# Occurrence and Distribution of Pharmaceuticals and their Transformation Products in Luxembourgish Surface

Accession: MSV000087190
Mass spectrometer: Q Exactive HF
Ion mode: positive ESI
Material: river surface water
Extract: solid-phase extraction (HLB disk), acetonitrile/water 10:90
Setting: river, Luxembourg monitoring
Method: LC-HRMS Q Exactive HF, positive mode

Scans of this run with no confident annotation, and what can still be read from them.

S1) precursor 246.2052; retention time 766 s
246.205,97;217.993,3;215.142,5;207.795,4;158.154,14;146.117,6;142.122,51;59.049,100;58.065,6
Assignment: C13H28NO3+; most likely C13H27NO3 as [M+H]+. No structure assigned. Confidence 0.83.
Peak formulas, by exact mass: 58.065 = C3H8N+; 59.049 = C3H7O+; 142.122 = C8H16NO+; 146.117 = C7H16NO2+; 158.154 = C9H20NO+ (loss of C4H8O2); 246.205 = precursor
Candidates for C13H27NO3 [M+H]+, with the chance of each: 50% CC(C)(O)CON1C(C)(C)CC(O)CC1(C)C; 50% not listed

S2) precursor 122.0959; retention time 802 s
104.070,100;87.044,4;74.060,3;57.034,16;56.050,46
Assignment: The ion is C8H12N+.

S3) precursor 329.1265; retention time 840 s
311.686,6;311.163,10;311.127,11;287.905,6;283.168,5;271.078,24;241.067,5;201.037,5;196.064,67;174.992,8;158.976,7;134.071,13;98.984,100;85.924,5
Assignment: Fragments with one fitting formula: 134.071 C7H8N3+. Tentative formulas, best first: C12H27O6P2+ (score 0.13, explains 45%). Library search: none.

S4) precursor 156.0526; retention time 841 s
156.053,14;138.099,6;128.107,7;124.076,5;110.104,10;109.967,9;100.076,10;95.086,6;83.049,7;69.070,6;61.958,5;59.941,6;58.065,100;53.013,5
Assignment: Fragments with one fitting formula: 83.049 C5H7O+. No formula scored well. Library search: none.

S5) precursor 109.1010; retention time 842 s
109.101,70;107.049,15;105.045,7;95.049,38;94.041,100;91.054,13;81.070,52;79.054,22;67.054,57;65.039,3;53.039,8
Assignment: The ion is C8H13+. Possibly formed in the source.

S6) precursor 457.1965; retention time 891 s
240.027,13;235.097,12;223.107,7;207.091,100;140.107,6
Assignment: Tentative formulas, best first: C24H29N2O7+ (score 0.81, explains 100%). If right, neutral C24H28N2O7, [M+H]+. If C24H29N2O7+: fragment formulas: 235.097 C13H15O4+, 223.107 C11H15N2O3+, 207.091 C14H11N2+, 140.107 C8H14NO+. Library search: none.

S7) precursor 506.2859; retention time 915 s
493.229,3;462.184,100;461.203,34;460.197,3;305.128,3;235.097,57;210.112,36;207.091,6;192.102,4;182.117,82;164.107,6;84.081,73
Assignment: Fragments with one fitting formula: 164.107 C10H14NO+, 84.081 C5H10N+. No formula scored well. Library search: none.

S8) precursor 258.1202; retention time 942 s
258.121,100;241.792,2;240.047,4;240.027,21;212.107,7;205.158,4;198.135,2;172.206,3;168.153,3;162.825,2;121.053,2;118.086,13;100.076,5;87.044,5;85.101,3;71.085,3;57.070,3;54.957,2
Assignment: Fragments with one fitting formula: 118.086 C5H12NO2+, 100.076 C5H10NO+, 87.044 C4H7O2+, 85.101 C6H13+, 71.085 C5H11+, 57.070 C4H9+. No formula scored well. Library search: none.

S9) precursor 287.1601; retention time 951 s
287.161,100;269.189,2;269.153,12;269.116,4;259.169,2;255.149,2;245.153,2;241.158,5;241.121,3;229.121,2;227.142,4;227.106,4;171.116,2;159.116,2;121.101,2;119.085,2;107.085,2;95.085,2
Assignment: Ion formula probably C16H24NaO3+. Another ion of the same compound would help confirm this.

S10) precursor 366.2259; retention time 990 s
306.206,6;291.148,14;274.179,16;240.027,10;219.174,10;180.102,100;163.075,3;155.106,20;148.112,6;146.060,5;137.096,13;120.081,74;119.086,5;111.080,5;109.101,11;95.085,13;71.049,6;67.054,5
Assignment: Ion formula probably C20H32NO5+. Confidence 0.51.
Peak formulas, by exact mass: 67.054 = C5H7+; 71.049 = C4H7O+; 95.085 = C7H11+; 109.101 = C8H13+; 111.080 = C7H11O+; 119.086 = C9H11+; 120.081 = C8H10N+; 137.096 = C9H13O+; 146.060 = C9H8NO+; 148.112 = C10H14N+; 155.106 = C9H15O2+; 180.102 = C10H14NO2+; 219.174 = C15H23O+; 274.179 = C17H24NO2+ (loss of C3H8O3); 306.206 = C18H28NO3+ (loss of C2H4O2)

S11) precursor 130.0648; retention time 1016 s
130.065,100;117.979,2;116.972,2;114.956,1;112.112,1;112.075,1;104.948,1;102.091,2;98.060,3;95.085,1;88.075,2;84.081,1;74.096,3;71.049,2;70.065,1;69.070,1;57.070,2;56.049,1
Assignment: No formula scored well. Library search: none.

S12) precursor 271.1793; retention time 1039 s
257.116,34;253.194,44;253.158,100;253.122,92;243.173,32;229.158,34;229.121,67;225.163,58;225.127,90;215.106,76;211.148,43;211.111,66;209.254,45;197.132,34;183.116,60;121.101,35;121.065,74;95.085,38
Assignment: Fragments with one fitting formula: 121.101 C9H13+, 121.065 C8H9O+, 95.085 C7H11+. No formula scored well. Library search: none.

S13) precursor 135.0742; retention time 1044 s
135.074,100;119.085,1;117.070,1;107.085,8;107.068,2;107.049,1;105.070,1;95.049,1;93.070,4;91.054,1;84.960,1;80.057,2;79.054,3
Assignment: No formula scored well. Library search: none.

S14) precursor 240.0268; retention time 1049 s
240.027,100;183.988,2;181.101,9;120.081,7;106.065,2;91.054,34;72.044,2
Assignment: Fragments with one fitting formula: 72.044 C3H6NO+. No formula scored well. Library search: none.

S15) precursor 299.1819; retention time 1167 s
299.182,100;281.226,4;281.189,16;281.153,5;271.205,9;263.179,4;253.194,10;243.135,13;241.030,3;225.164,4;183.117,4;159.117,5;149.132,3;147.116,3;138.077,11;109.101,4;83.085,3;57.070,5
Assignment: Fragments with one fitting formula: 159.117 C12H15+, 149.132 C11H17+, 147.116 C11H15+, 138.077 C5H8N5+, 109.101 C8H13+, 83.085 C6H11+, 57.070 C4H9+. No formula scored well. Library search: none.

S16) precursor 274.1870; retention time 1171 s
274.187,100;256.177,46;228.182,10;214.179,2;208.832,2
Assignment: Ion formula probably C18H25O2+. What was isolated is the M+1 isotope of that ion.

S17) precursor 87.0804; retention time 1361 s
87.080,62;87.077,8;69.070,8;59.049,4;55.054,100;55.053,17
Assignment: C5H11O+; most likely C5H10O as [M+H]+. No structure assigned. Likely class: Organooxygen compounds. This scan alone may not settle the call. Confidence 0.93.
Peak formulas, by exact mass: 55.054 = C4H7+ (loss of CH4O); 59.049 = C3H7O+ (loss of C2H4); 69.070 = C5H9+ (loss of H2O); 87.080 = precursor
Candidates for C5H10O [M+H]+, with the chance of each: 6% Pentanal, CCCCC=O; 5% 2-Pentanone, CCCC(C)=O; 4% Isovaleraldehyde, CC(C)CC=O; 85% not listed

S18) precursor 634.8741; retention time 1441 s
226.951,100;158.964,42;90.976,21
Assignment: Reads as inorganic or metal-containing ion. Confidence 0.80.

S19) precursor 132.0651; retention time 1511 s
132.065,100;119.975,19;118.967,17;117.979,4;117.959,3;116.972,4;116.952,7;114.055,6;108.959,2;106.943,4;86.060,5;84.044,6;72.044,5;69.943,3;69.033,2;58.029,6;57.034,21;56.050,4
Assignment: The ion is C5H10NO3+.

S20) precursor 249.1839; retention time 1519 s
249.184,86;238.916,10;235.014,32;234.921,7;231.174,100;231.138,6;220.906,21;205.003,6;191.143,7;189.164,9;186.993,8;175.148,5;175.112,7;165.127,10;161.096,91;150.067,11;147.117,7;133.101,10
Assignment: C16H25O2+; most likely C16H24O2 as [M+H]+. No structure assigned. Confidence 0.76.
Peak formulas, by exact mass: 133.101 = C10H13+; 147.117 = C11H15+; 150.067 = C9H10O2+•; 161.096 = C11H13O+ (loss of C5H12O); 165.127 = C11H17O+ (loss of C5H8O); 175.112 = C12H15O+ (loss of C4H10O); 175.148 = C13H19+ (loss of C3H6O2); 189.164 = C14H21+ (loss of C2H4O2); 191.143 = C13H19O+ (loss of C3H6O); 231.174 = C16H23O+ (loss of H2O); 249.184 = precursor
